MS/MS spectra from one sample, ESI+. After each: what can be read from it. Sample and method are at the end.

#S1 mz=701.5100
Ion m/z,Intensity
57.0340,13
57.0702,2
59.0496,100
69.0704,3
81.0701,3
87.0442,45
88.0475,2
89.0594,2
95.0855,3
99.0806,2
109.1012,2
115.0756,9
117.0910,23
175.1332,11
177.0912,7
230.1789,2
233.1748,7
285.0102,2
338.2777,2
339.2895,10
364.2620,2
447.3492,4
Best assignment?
Formula candidates: C39H74O8P+ (95% of fragment height); C41H69N2O7+ (92% of fragment height). The first would be C39H73O8P as [M+H]+. If C39H74O8P+: peaks explained: 339.2895 C21H39O3+, 233.1748 C12H25O4+, 177.0912 C11H13O2+, 175.1332 C9H19O3+, 117.0910 C6H13O2+, 115.0756 C6H11O2+, 87.0442 C4H7O2+, 59.0496 C3H7O+, 57.0340 C3H5O+. Retention 360 s.

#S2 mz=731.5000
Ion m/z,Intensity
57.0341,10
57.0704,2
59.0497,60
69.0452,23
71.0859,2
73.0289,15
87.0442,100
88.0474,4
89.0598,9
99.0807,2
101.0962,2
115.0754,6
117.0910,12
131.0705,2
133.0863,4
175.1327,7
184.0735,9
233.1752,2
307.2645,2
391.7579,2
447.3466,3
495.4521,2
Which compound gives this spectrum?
Best ion formula, uncertain: C41H73NaO7P+. Another ion of the same compound would help confirm this. (p = 0.69). Retention 360 s.
Peaks:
- 175.1327 C9H19O3+
- 117.0910 C6H13O2+
- 115.0754 C6H11O2+
- 87.0442 C4H7O2+
- 73.0289 C3H5O2+
- 59.0497 C3H7O+
- 57.0341 C3H5O+

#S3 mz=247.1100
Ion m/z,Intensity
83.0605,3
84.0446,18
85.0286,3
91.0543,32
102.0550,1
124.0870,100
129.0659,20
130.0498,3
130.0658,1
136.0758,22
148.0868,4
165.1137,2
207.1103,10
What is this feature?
Small ions: 129.0659 C5H9N2O2+, 91.0543 C7H7+, 84.0446 C4H6NO+. Possible markers: 91.0543 (benzyl or tropylium), 84.0446 (glutamate or glutamine fragment). Retention 384 s.

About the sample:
Organism: Homo sapiens
MS platform: Q Exactive
Preparation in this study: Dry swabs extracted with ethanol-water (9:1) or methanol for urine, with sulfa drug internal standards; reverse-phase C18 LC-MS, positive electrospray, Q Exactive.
Run details: method: C18 positive ESI, Q Exactive; clinical group: healthy; material: urine; extract: methanol
Title: Amerindians UrbanizationGradient
MassIVE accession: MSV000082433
